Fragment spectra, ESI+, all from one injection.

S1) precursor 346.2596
346.2589 100 precursor
293.2108 15 C18H29O3+ (2 H2O + NH3 lost)
232.1542 18 C11H22NO4+ (C7H14O lost)
228.1677 18
227.1639 95 C13H23O3+ (C5H13NO2 lost)
211.1326 22
173.1174 43 C9H17O3+ (C9H19NO2 lost)
160.1333 34 C8H18NO2+ (C10H18O3 lost)
155.1067 18 C9H15O2+ (C9H21NO3 lost)
142.1229 16 C8H16NO+
139.1116 15 C9H15O+
125.0962 15 C8H13O+
109.1013 18 C8H13+
107.0860 15 C8H11+
99.0808 16 C6H11O+
95.0860 19 C7H11+
91.0548 19 C7H7+
81.0704 17 C6H9+
Annotation: Best ion formula, uncertain: C18H36NO5+. (p = 0.58). RT 216 s.

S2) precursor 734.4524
347.2057 6 C17H31O7+
303.1793 11 C15H27O6+
259.1535 18 C13H23O5+
216.1308 11
215.1276 90 C11H19O4+
177.1120 18 C8H17O4+
133.0859 56
125.0961 6 C8H13O+
117.0911 4 C6H13O2+
102.0679 5
101.0601 5 C5H9O2+
99.0444 6 C5H7O2+
97.1016 6 C7H13+
95.0495 5 C6H7O+
89.0602 100 C4H9O2+
87.0446 24 C4H7O2+
81.0340 7 C5H5O+
79.0548 6 C6H7+
Annotation: C33H68NO16+; most likely C33H64O16 as [M+NH4]+. No structure assigned. This scan alone may not settle the call. (p = 0.81). RT 216 s.

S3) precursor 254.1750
254.1789 35
238.1799 15
227.1832 18
226.1799 100 C13H24NO2+ (CO lost)
219.1377 7 C14H19O2+ (H2O + NH3 lost)
155.1259 7
154.1225 59 C9H16NO+ (C5H8O2 lost)
137.0961 29 C9H13O+ (C5H11NO2 lost)
128.0707 9 C6H10NO2+ (C8H14O lost)
121.1013 9 C9H13+ (C5H11NO3 lost)
119.0858 9 C9H11+ (C5H13NO3 lost)
111.0443 19 C6H7O2+ (C8H17NO lost)
109.1027 18
107.0858 8 C8H11+ (C6H13NO3 lost)
100.0760 13 C5H10NO+ (C9H14O2 lost)
95.0859 12 C7H11+ (C7H13NO3 lost)
88.0762 16 C4H10NO+ (C10H14O2 lost)
81.0705 12 C6H9+ (C8H15NO3 lost)
Annotation: Best ion formula, uncertain: C14H24NO3+. (p = 0.77). RT 218 s.

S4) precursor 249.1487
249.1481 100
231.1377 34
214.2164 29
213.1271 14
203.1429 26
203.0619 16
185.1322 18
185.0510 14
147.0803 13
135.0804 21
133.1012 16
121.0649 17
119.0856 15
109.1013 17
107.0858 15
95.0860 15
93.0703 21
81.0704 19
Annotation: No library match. Formula: undetermined. Losses from the precursor: H2O to 231.1377, 2 H2O to 213.1271, CH2O2 to 203.1429, CH2O2 + H2O to 185.1322. Fragments with one fitting formula: 121.0649 C8H9O+, 119.0856 C9H11+, 109.1013 C8H13+, 107.0858 C8H11+, 95.0860 C7H11+, 93.0703 C7H9+, 81.0704 C6H9+. RT 219 s.

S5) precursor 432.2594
415.2445 25
414.2479 35 C21H36NO7+ (H2O lost)
397.2314 14
353.3152 19
245.1379 44 C12H21O5+ (C9H17NO3 lost)
227.1274 67 C12H19O4+
189.1120 38 C9H17O4+
181.0494 18 C9H9O4+
170.1174 100 C9H16NO2+
153.0909 21 C9H13O2+
135.0804 23 C9H11O+
133.0858 20
125.0961 64 C8H13O+
107.0858 31 C8H11+
97.1015 39 C7H13+
89.0601 34 C4H9O2+
83.0860 14 C6H11+
81.0704 14 C6H9+
Annotation: C21H38NO8+; most likely C21H37NO8 as [M+H]+. No structure assigned. (p = 0.90). RT 221 s.

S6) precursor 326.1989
291.1942 2
234.1250 5
229.2352 18
228.2319 100 C14H30NO+ (H2O4S lost)
207.0959 6
137.0601 4 C8H9O2+ (C6H23NO3S lost)
133.0648 2
111.1170 3
109.1015 3
107.0858 2
97.1015 7 C7H13+
95.0859 4 C7H11+
93.0704 2
91.0546 17 C7H7+
89.0602 4 C4H9O2+
84.0812 3
83.0860 6 C6H11+
81.0704 4 C6H9+
Annotation: Best ion formula, uncertain: C14H32NO5S+. (p = 0.65). RT 222 s.

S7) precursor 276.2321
276.2315 100 precursor
260.2051 5
242.2120 3
185.1726 3
184.1693 28 C11H22NO+ (C7H8 lost)
149.1322 4 C11H17+ (C7H13NO lost)
135.1168 4 C10H15+ (C8H15NO lost)
133.1012 4
121.1011 5 C9H13+ (C9H17NO lost)
119.0855 4 C9H11+ (C9H19NO lost)
109.1013 4 C8H13+ (C10H17NO lost)
107.0859 6 C8H11+ (C10H19NO lost)
95.0859 6 C7H11+ (C11H19NO lost)
93.0702 8 C7H9+ (C11H21NO lost)
92.0589 4
91.0546 59 C7H7+ (C11H23NO lost)
83.0861 3 C6H11+ (C12H19NO lost)
81.0704 6 C6H9+ (C12H21NO lost)
Annotation: Best ion formula, uncertain: C18H30NO+. This spectrum alone may not be enough to confirm it. (p = 0.65). RT 227 s.

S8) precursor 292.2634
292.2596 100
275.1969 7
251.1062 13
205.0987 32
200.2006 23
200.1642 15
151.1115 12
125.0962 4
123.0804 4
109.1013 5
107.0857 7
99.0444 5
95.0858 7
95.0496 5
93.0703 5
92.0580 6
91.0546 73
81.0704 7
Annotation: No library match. Formula: undetermined. Fragments with one fitting formula: 125.0962 C8H13O+, 109.1013 C8H13+, 107.0857 C8H11+, 95.0858 C7H11+, 95.0496 C6H7O+, 93.0703 C7H9+, 91.0546 C7H7+, 81.0704 C6H9+. Possible markers: 91.0546 (benzyl or tropylium). RT 227 s.

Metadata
Source given for the study: environmental samples
Instrument: Q Exactive
Preparation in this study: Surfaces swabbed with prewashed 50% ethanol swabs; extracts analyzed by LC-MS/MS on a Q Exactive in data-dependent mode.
Study design: Samples were analyzed by untargeted data-dependent MS/MS to profile the chemicals of the indoor habitat. The runs include blanks and a QC, and no treatment comparison is designed.
Material: surface swab
Extract: 50% ethanol swab
Setting: roommates apartment
Project: MS Human Habitat Group 4
Repository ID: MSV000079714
